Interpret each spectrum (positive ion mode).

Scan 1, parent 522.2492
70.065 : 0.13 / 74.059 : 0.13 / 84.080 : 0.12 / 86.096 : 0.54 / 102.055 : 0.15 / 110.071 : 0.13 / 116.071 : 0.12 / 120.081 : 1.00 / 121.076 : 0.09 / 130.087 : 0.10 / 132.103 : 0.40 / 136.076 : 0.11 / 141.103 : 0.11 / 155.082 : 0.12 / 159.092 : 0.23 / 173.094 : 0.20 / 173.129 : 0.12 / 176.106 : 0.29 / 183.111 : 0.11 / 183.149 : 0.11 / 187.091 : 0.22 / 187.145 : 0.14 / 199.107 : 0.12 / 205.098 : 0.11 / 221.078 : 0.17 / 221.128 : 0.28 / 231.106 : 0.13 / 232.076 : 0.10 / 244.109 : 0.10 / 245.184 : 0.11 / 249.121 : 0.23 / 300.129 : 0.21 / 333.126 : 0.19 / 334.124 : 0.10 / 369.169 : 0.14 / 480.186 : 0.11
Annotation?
Small ions: 173.129 C8H17N2O2+, 159.092 C10H11N2+, 155.082 C7H11N2O2+, 141.103 C7H13N2O+, 136.076 C8H10NO+, 121.076 C7H9N2+, 120.081 C8H10N+, 116.071 C5H10NO2+, 110.071 C5H8N3+, 102.055 C4H8NO2+, 70.065 C4H8N+. Possible markers: 159.092 (tryptophan immonium), 120.081 (phenylalanine immonium). Eluted at 200 s.

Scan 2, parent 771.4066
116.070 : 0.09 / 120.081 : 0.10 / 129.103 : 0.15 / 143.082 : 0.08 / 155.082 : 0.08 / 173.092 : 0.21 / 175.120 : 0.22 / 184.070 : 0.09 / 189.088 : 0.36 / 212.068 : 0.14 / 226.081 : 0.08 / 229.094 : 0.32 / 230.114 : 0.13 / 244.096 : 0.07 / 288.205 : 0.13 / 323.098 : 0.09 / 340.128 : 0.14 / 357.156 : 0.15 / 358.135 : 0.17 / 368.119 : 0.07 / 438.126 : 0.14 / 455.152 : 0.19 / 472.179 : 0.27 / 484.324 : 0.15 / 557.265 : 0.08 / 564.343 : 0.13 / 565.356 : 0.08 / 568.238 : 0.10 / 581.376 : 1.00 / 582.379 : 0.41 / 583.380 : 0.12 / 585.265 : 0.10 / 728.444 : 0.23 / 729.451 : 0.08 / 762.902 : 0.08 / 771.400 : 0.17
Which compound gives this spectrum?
Small ions: 173.092 C7H13N2O3+, 143.082 C6H11N2O2+, 129.103 C6H13N2O+, 120.081 C8H10N+. Eluted at 209 s.

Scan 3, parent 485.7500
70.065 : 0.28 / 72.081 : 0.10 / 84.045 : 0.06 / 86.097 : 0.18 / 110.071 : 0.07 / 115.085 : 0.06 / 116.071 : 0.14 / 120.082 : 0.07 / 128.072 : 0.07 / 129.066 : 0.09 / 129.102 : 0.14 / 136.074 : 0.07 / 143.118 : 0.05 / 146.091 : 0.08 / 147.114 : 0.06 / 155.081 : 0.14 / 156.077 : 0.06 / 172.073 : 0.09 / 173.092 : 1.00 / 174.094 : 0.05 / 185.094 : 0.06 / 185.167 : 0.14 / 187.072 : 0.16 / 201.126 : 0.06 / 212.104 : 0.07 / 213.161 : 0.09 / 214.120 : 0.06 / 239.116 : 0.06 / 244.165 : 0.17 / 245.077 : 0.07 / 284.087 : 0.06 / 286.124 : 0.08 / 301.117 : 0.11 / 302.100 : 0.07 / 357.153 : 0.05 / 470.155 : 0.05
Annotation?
Small ions: 173.092 C7H13N2O3+, 156.077 C6H10N3O2+, 143.118 C7H15N2O+, 129.102 C6H13N2O+, 129.066 C5H9N2O2+, 116.071 C5H10NO2+, 110.071 C5H8N3+, 86.097 C5H12N+, 84.045 C4H6NO+, 72.081 C4H10N+, 70.065 C4H8N+. Possible markers: 86.097 (leucine or isoleucine immonium), 70.065 (proline immonium). Eluted at 166 s.

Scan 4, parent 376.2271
86.096 : 0.27 [C5H12N+] / 87.056 : 0.04 [C3H7N2O+] / 89.042 : 0.04 [C4H9S+] / 98.097 : 0.07 [C6H12N+] / 104.053 : 0.46 [C4H10NS+] / 116.068 : 0.06 / 120.081 : 0.42 [C8H10N+] / 124.111 : 0.11 [C8H14N+] / 132.050 : 0.05 / 135.112 : 0.05 [C5H15N2O2+] / 141.104 : 0.06 / 143.116 : 0.11 / 144.081 : 0.05 [C10H10N+] / 159.093 : 0.04 / 169.135 : 0.17 / 170.114 : 0.06 / 172.077 : 0.06 / 172.116 : 0.89 [C9H18NS+] / 173.121 : 0.05 / 174.114 : 0.05 / 183.150 : 0.09 [C10H19N2O+] / 185.170 : 0.04 / 188.073 : 0.10 [C8H14NO2S+] / 200.110 : 0.05 [C10H18NOS+] / 217.137 : 1.00 [C10H21N2OS+] / 218.143 : 0.11 / 219.132 : 0.05 / 231.119 : 0.04 / 233.161 : 0.07 / 245.190 : 0.11 / 265.156 : 0.06
What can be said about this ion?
Best ion formula, uncertain: C17H34N3O4S+. Eluted at 202 s.
Structure candidates for C17H33N3O4S [M+H]+, most likely first: Met-Leu-Leu, CSCCC(N)C(=O)NC(CC(C)C)C(=O)NC(CC(C)C)C(=O)O, p=8% | Met-Ile-Leu, CCC(C)C(NC(=O)C(N)CCSC)C(=O)NC(CC(C)C)C(=O)O, p=6% | something else, p=86%

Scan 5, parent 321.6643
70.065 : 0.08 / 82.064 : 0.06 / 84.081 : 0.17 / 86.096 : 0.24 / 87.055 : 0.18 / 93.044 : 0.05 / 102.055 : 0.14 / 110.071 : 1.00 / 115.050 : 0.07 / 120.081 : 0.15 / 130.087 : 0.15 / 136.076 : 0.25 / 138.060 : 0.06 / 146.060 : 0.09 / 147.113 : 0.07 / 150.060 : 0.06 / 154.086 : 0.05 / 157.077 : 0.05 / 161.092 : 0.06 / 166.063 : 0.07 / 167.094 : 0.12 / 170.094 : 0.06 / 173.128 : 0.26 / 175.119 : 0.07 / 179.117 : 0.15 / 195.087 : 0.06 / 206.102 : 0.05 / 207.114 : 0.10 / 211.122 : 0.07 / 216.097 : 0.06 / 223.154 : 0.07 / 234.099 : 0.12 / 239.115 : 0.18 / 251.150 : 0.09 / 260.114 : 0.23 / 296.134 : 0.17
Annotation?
Small ions: 120.081 C8H10N+, 115.050 C4H7N2O2+, 110.071 C5H8N3+, 102.055 C4H8NO2+, 87.055 C3H7N2O+, 86.096 C5H12N+, 84.081 C5H10N+, 70.065 C4H8N+. Possible markers: 110.071 (histidine immonium), 86.096 (leucine or isoleucine immonium), 84.081 (lysine or pipecolate immonium). Eluted at 29 s.

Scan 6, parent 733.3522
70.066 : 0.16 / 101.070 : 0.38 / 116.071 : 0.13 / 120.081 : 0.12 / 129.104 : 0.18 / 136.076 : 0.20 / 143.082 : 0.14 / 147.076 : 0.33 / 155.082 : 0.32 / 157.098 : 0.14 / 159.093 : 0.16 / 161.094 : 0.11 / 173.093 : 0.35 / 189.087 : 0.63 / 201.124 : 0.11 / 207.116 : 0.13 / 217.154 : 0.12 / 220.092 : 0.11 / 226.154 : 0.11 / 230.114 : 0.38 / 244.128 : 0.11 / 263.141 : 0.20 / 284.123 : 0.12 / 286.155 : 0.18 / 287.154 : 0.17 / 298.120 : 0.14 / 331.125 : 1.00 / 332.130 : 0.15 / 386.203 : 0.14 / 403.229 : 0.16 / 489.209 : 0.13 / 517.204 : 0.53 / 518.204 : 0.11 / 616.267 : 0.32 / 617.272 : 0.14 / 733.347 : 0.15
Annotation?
Small ions: 157.098 C7H13N2O2+, 155.082 C7H11N2O2+, 143.082 C6H11N2O2+, 120.081 C8H10N+, 70.066 C4H8N+. Possible markers: 70.066 (proline immonium). Eluted at 206 s.

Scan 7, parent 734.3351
70.065 : 0.11 [C4H8N+] / 86.097 : 0.08 [C5H12N+] / 116.070 : 0.08 [C5H10NO2+] / 129.101 : 0.14 / 130.064 : 0.07 / 143.046 : 0.08 [C5H7N2O3+] / 143.083 : 0.12 / 155.083 : 0.08 / 159.092 : 0.65 [C10H11N2+] / 160.094 : 0.07 / 173.093 : 0.16 [C7H13N2O3+] / 189.088 : 0.57 / 193.098 : 0.08 [C10H13N2O2+] / 217.082 : 0.40 [C8H13N2O5+] / 217.149 : 0.08 / 230.113 : 0.09 [C9H16N3O4+] / 258.161 : 0.12 [C15H20N3O+] / 274.120 : 0.34 [C16H18O4+•] / 286.152 : 0.09 [C11H20N5O4+] / 302.112 : 0.29 [C13H14N6O3+•] / 303.115 : 0.08 / 332.109 : 1.00 [C12H18N3O8+] / 333.117 : 0.15 [C12H19N3O8+•] / 386.209 : 0.08 / 401.132 : 0.08 / 401.183 : 0.16 / 431.174 : 0.09 [C12H27N6O11+] / 490.194 : 0.47 / 491.194 : 0.12 / 518.190 : 0.49 / 519.192 : 0.17 / 571.253 : 0.07 / 589.263 : 0.23 / 599.248 : 0.11 / 617.256 : 0.36 [C28H37N6O10+] / 618.258 : 0.14
Identity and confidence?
Likely formula C33H47N7O12 ([M+H]+, ion C33H48N7O12+). Class: Polypeptides. Eluted at 208 s.

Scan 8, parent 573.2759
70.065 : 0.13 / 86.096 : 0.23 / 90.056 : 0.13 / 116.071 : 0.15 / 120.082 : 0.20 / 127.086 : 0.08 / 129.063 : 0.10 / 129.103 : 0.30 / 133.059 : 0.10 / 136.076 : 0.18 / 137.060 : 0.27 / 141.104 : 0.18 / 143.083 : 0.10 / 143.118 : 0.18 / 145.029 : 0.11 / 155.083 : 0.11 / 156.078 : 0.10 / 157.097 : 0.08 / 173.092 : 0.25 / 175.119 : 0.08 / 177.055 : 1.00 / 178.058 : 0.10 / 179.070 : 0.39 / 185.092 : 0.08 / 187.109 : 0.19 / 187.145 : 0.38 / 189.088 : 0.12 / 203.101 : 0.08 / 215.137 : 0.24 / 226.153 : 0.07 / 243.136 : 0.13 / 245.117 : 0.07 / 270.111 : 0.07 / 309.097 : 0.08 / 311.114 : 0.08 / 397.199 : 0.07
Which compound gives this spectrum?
Small ions: 173.092 C7H13N2O3+, 157.097 C7H13N2O2+, 143.118 C7H15N2O+, 136.076 C8H10NO+, 129.103 C6H13N2O+, 127.086 C6H11N2O+, 116.071 C5H10NO2+, 90.056 C3H8NO2+, 86.096 C5H12N+, 70.065 C4H8N+. Possible markers: 136.076 (tyrosine immonium), 86.096 (leucine or isoleucine immonium). Eluted at 170 s.

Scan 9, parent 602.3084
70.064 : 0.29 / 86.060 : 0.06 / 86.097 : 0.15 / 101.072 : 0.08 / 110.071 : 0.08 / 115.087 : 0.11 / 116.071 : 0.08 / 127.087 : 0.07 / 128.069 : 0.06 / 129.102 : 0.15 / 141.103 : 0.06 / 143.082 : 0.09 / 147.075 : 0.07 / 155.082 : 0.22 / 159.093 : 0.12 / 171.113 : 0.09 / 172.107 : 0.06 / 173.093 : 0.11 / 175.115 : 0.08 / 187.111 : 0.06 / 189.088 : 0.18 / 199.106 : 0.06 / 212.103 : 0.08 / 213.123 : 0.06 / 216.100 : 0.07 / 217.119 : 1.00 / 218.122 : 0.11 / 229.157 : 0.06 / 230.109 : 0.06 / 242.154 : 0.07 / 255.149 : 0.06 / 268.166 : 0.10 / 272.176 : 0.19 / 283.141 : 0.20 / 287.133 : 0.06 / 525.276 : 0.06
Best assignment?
Small ions: 171.113 C8H15N2O2+, 155.082 C7H11N2O2+, 143.082 C6H11N2O2+, 129.102 C6H13N2O+, 127.087 C6H11N2O+, 116.071 C5H10NO2+, 115.087 C5H11N2O+, 110.071 C5H8N3+, 86.097 C5H12N+, 86.060 C4H8NO+. Possible markers: 86.097 (leucine or isoleucine immonium). Eluted at 180 s.

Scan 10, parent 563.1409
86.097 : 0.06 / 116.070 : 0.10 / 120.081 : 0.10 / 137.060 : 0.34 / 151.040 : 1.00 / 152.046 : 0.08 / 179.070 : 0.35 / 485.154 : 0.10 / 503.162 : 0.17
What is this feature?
Small ions: 137.060 C8H9O2+, 120.081 C8H10N+, 116.070 C5H10NO2+, 86.097 C5H12N+. Eluted at 223 s.

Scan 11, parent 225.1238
84.081 : 0.12 [C5H10N+] / 84.960 : 0.06 / 91.053 : 0.05 / 119.073 : 0.06 / 130.086 : 0.04 [C6H12NO2+] / 134.096 : 1.00 [C9H12N+] / 135.101 : 0.08 / 160.988 : 0.04 / 161.107 : 0.15 [C10H13N2+]
Which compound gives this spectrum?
Best ion formula, uncertain: C11H17N2O3+. Eluted at 76 s.

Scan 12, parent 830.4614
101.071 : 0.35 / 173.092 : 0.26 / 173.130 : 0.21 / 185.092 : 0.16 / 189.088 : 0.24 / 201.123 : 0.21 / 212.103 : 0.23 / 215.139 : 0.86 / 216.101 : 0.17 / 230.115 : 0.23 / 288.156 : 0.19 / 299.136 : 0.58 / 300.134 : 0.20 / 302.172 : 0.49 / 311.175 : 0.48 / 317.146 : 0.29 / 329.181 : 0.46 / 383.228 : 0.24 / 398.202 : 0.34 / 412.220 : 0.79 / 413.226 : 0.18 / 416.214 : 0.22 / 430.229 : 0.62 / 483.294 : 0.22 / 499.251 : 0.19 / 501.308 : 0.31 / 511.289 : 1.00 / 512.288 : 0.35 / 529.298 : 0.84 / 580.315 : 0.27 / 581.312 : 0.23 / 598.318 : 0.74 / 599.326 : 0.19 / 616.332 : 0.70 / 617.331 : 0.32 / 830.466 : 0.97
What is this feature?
Small ions: 173.092 C7H13N2O3+, 101.071 C4H9N2O+. Eluted at 176 s.

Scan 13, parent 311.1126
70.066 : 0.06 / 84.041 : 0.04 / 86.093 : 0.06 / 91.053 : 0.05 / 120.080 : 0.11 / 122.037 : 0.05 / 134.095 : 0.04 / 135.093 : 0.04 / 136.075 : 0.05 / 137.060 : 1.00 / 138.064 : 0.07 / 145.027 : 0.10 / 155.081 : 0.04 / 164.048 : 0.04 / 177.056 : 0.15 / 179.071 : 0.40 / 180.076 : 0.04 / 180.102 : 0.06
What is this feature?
Neutral losses: C5H8O4 to 179.071. Small ions: 137.060 C8H9O2+. Eluted at 173 s.

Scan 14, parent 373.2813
72.078 : 0.09 / 84.080 : 0.26 [C5H10N+] / 86.096 : 0.92 [C5H12N+] / 100.076 : 0.09 [C5H10NO+] / 101.073 : 0.07 / 110.072 : 0.31 [C5H8N3+] / 115.084 : 0.07 / 120.067 : 0.06 / 128.070 : 0.12 [C6H10NO2+] / 129.102 : 0.57 [C6H13N2O+] / 130.087 : 0.90 [C6H12NO2+] / 131.090 : 0.12 / 143.082 : 0.10 [C6H11N2O2+] / 147.113 : 1.00 [C6H15N2O2+] / 148.117 : 0.13 / 157.098 : 0.08 [C7H13N2O2+] / 157.134 : 0.10 [C8H17N2O+] / 159.112 : 0.33 / 164.074 : 0.06 / 167.080 : 0.09 / 171.191 : 0.06 / 173.090 : 0.07 / 173.997 : 0.13 / 175.119 : 0.12 [C6H15N4O2+] / 181.108 : 0.08 [C8H13N4O+] / 182.112 : 0.07 / 183.112 : 0.12 / 185.124 : 0.06 / 187.108 : 0.73 [C8H15N2O3+] / 199.182 : 0.38 / 200.183 : 0.07 / 226.115 : 0.06 / 258.107 : 0.08 / 260.200 : 0.34 [C17H26NO+] / 274.142 : 0.10 / 294.088 : 0.08
Best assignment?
[M+H]+ of C18H36N4O4; probably isoleucylisoleucyllysine, CCC(C)C(N)C(=O)NC(C(=O)NC(CCCCN)C(=O)O)C(C)CC or a near isomer. Class: Polypeptides. Eluted at 32 s.

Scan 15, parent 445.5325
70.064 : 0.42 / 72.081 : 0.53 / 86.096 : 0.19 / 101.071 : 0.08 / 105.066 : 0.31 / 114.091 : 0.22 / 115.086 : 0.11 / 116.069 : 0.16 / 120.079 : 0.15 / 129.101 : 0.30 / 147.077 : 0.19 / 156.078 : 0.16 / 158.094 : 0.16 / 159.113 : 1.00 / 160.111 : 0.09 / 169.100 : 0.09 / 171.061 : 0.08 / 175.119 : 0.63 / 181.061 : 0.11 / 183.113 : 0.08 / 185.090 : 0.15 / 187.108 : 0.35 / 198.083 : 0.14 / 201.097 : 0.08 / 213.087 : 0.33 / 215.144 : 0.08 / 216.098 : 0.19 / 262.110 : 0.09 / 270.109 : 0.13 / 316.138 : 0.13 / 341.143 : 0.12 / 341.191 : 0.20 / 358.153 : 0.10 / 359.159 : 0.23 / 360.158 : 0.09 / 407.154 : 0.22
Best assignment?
Small ions: 159.113 C7H15N2O2+, 147.077 C5H11N2O3+, 114.091 C6H12NO+, 105.066 C3H9N2O2+, 101.071 C4H9N2O+, 72.081 C4H10N+. Eluted at 153 s.

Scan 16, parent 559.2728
70.063 : 0.06 / 131.079 : 0.10 / 141.066 : 0.05 [C6H9N2O2+] / 159.075 : 0.09 / 169.134 : 0.05 [C9H17N2O+] / 187.072 : 0.12 [C7H11N2O4+] / 215.139 : 1.00 [C10H19N2O3+] / 216.141 : 0.09 / 228.097 : 0.08 / 244.092 : 0.19 [C7H12N6O4+•] / 284.085 : 0.05 / 284.126 : 0.04 / 327.130 : 0.06 / 345.141 : 0.05 [C13H21N4O7+] / 355.193 : 0.07 [C11H27N6O7+] / 541.249 : 0.04
Best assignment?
Likely formula C23H38N6O10 ([M+H]+, ion C23H39N6O10+). Class: Polypeptides. Eluted at 71 s.

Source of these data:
Source: Acinonyx jubatus
Mass spectrometer: maXis
Preparation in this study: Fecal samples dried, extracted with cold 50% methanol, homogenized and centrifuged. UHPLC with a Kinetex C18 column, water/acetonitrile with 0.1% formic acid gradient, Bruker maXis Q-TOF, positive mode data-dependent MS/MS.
Extract: 50% methanol
Material: feces
Method: C18 UHPLC, maXis Q-TOF, positive mode
Treatment: diet transition phase 3
Title: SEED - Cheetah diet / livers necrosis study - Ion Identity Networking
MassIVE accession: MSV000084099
